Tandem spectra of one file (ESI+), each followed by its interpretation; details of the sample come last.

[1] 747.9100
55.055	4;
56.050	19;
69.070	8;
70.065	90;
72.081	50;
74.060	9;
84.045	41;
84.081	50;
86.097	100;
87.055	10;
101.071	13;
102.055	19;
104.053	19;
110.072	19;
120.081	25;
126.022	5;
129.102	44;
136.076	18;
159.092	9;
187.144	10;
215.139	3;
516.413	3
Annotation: Fragments with one fitting formula: 159.092 C10H11N2+, 136.076 C8H10NO+, 129.102 C6H13N2O+, 120.081 C8H10N+, 110.072 C5H8N3+, 102.055 C4H8NO2+, 101.071 C4H9N2O+, 87.055 C3H7N2O+, 86.097 C5H12N+, 84.081 C5H10N+, 84.045 C4H6NO+, 74.060 C3H8NO+, 72.081 C4H10N+, 70.065 C4H8N+, 69.070 C5H9+, 56.050 C3H6N+. Commonly read as 136.076 (tyrosine immonium), 120.081 (phenylalanine immonium), 110.072 (histidine immonium), though other structures fit. tR 232 s.

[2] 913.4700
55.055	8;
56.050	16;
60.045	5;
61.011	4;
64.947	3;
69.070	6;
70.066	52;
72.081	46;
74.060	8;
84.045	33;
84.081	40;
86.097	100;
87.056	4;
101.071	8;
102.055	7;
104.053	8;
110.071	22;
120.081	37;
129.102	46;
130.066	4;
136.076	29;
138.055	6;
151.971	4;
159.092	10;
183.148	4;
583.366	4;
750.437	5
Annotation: Fragments with one fitting formula: 159.092 C10H11N2+, 138.055 C7H8NO2+, 136.076 C8H10NO+, 129.102 C6H13N2O+, 120.081 C8H10N+, 110.071 C5H8N3+, 102.055 C4H8NO2+, 101.071 C4H9N2O+, 86.097 C5H12N+, 84.081 C5H10N+, 84.045 C4H6NO+, 74.060 C3H8NO+, 72.081 C4H10N+, 70.066 C4H8N+, 69.070 C5H9+, 56.050 C3H6N+, 55.055 C4H7+. Commonly read as 136.076 (tyrosine immonium), 120.081 (phenylalanine immonium), 110.071 (histidine immonium), though other structures fit. tR 308 s.

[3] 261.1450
69.070	5 <C5H9+ (loss of C6H12N2O5)>;
70.065	13 <C4H8N+ (loss of C7H13NO5)>;
84.045	7 <C4H6NO+ (loss of C7H15NO4)>;
84.081	22 <C5H10N+ (loss of C6H11NO5)>;
86.097	100 <C5H12N+ (loss of C6H9NO5)>;
88.039	4 <C3H6NO2+ (loss of C8H15NO3)>;
104.053	3;
110.071	4;
120.081	30 <C8H10N+ (loss of C3H11NO5)>;
121.064	3;
129.103	20 <C6H13N2O+ (loss of C5H8O4)>;
130.087	14 <C6H12NO2+ (loss of C5H9NO3)>;
132.102	6 <C6H14NO2+ (loss of C5H7NO3)>;
141.102	7 <C7H13N2O+ (loss of C4H8O4)>;
144.081	11 <C10H10N+ (loss of CH11NO5)>;
146.118	18 <C7H16NO2+ (loss of C4H5NO3)>;
147.113	14 <C6H15N2O2+ (loss of C5H6O3)>;
159.092	7 <C10H11N2+ (loss of CH10O5)>;
166.087	4 <C9H12NO2+ (loss of C2H9NO3)>;
170.062	4;
201.123	21 <C9H17N2O3+ (loss of C2H4O2)>;
203.083	3;
245.092	12
Annotation: Tentatively gamma-Glutamylleucine, CC(C)CC(NC(=O)CCC(N)C(=O)O)C(=O)O or a related isomer (C11H20N2O5, [M+H]+). A better scan would help confirm this. Estimated probability 0.59. tR 118 s.

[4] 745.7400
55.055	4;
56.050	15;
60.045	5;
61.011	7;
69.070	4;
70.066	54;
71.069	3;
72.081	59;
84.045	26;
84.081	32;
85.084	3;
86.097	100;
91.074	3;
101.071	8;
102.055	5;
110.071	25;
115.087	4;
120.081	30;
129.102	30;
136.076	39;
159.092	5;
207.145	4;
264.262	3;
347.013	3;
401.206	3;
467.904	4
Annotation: Fragments with one fitting formula: 159.092 C10H11N2+, 136.076 C8H10NO+, 129.102 C6H13N2O+, 120.081 C8H10N+, 110.071 C5H8N3+, 101.071 C4H9N2O+, 86.097 C5H12N+, 84.081 C5H10N+, 84.045 C4H6NO+, 72.081 C4H10N+, 70.066 C4H8N+, 60.045 C2H6NO+, 56.050 C3H6N+. Commonly read as 136.076 (tyrosine immonium), 120.081 (phenylalanine immonium), 110.071 (histidine immonium), though other structures fit. tR 304 s.

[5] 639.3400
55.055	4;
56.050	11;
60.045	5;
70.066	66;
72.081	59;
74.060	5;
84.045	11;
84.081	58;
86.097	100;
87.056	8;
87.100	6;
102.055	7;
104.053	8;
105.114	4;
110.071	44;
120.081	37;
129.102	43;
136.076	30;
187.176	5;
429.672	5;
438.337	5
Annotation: Fragments with one fitting formula: 136.076 C8H10NO+, 129.102 C6H13N2O+, 120.081 C8H10N+, 110.071 C5H8N3+, 102.055 C4H8NO2+, 87.056 C3H7N2O+, 86.097 C5H12N+, 84.081 C5H10N+, 84.045 C4H6NO+, 74.060 C3H8NO+, 72.081 C4H10N+, 70.066 C4H8N+, 60.045 C2H6NO+, 56.050 C3H6N+. Commonly read as 136.076 (tyrosine immonium), 120.081 (phenylalanine immonium), 110.071 (histidine immonium), though other structures fit. tR 268 s.

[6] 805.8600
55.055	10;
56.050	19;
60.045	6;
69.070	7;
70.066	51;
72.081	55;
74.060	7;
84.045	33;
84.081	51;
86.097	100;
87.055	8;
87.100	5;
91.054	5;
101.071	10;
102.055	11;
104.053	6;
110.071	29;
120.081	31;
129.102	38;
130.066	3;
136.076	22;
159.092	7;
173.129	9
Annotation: Fragments with one fitting formula: 173.129 C8H17N2O2+, 159.092 C10H11N2+, 136.076 C8H10NO+, 129.102 C6H13N2O+, 120.081 C8H10N+, 110.071 C5H8N3+, 102.055 C4H8NO2+, 101.071 C4H9N2O+, 91.054 C7H7+, 87.055 C3H7N2O+, 86.097 C5H12N+, 84.081 C5H10N+, 84.045 C4H6NO+, 74.060 C3H8NO+, 72.081 C4H10N+, 70.066 C4H8N+, 69.070 C5H9+, 60.045 C2H6NO+, 56.050 C3H6N+, 55.055 C4H7+. Commonly read as 136.076 (tyrosine immonium), 120.081 (phenylalanine immonium), 110.071 (histidine immonium), though other structures fit. tR 281 s.

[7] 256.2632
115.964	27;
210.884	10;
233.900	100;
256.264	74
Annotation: Ion formula probably C16H34NO+. Another ion of the same compound would help confirm this. Much of the strong signal is not assigned to this ion. tR 542 s.

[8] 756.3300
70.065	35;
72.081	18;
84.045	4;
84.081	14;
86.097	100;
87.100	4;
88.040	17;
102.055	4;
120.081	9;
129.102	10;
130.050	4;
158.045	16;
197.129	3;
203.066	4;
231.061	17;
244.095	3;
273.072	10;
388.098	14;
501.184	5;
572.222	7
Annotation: Fragments with one fitting formula: 129.102 C6H13N2O+, 120.081 C8H10N+, 88.040 C3H6NO2+, 86.097 C5H12N+, 84.081 C5H10N+, 72.081 C4H10N+, 70.065 C4H8N+. Commonly read as 86.097 (leucine or isoleucine immonium), 70.065 (proline immonium), though other structures fit. tR 223 s.

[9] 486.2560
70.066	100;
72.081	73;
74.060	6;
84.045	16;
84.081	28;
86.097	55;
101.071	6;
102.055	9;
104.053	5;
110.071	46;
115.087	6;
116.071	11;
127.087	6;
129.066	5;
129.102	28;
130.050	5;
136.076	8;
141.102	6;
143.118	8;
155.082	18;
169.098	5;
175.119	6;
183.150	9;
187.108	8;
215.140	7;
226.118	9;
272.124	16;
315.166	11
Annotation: Candidate ion formulas, none certain: C21H36N5O8+ 0.22. Fragments with one fitting formula: 169.098 C8H13N2O2+, 155.082 C7H11N2O2+, 143.118 C7H15N2O+, 141.102 C7H13N2O+, 136.076 C8H10NO+, 130.050 C5H8NO3+, 129.102 C6H13N2O+, 129.066 C5H9N2O2+, 127.087 C6H11N2O+, 116.071 C5H10NO2+, 115.087 C5H11N2O+, 110.071 C5H8N3+, 102.055 C4H8NO2+, 101.071 C4H9N2O+, 86.097 C5H12N+, 84.081 C5H10N+, 84.045 C4H6NO+, 74.060 C3H8NO+, 72.081 C4H10N+, 70.066 C4H8N+. Commonly read as 110.071 (histidine immonium), 86.097 (leucine or isoleucine immonium), 84.081 (lysine or pipecolate immonium), though other structures fit. tR 135 s.

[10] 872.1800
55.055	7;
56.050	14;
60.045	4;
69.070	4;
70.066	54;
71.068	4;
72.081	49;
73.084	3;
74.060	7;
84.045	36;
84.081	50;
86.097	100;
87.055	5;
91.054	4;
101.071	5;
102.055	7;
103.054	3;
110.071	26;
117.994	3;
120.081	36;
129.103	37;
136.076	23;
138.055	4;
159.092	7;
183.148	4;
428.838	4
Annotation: Fragments with one fitting formula: 159.092 C10H11N2+, 136.076 C8H10NO+, 129.103 C6H13N2O+, 120.081 C8H10N+, 110.071 C5H8N3+, 102.055 C4H8NO2+, 101.071 C4H9N2O+, 87.055 C3H7N2O+, 86.097 C5H12N+, 84.081 C5H10N+, 84.045 C4H6NO+, 74.060 C3H8NO+, 72.081 C4H10N+, 70.066 C4H8N+, 56.050 C3H6N+, 55.055 C4H7+. Commonly read as 136.076 (tyrosine immonium), 120.081 (phenylalanine immonium), 110.071 (histidine immonium), though other structures fit. tR 310 s.

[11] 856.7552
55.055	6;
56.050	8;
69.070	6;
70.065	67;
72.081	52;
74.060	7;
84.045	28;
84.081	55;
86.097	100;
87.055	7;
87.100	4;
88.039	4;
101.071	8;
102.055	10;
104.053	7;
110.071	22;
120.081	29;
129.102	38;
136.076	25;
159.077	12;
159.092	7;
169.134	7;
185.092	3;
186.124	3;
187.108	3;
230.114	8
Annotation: Fragments with one fitting formula: 169.134 C9H17N2O+, 159.092 C10H11N2+, 159.077 C6H11N2O3+, 136.076 C8H10NO+, 129.102 C6H13N2O+, 120.081 C8H10N+, 110.071 C5H8N3+, 102.055 C4H8NO2+, 101.071 C4H9N2O+, 87.055 C3H7N2O+, 86.097 C5H12N+, 84.081 C5H10N+, 84.045 C4H6NO+, 74.060 C3H8NO+, 72.081 C4H10N+, 70.065 C4H8N+, 69.070 C5H9+, 56.050 C3H6N+, 55.055 C4H7+. Commonly read as 136.076 (tyrosine immonium), 120.081 (phenylalanine immonium), 110.071 (histidine immonium), though other structures fit. tR 274 s.

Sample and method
Species: Mus musculus
Mass spectrometer: Q Exactive
Preparation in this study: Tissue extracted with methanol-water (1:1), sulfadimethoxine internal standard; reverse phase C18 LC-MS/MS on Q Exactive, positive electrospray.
Extract: methanol-water (1:1)
Method: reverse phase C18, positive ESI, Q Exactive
Project: ABX 3D Mouse Plates 1-16
Keywords: 3DMouse
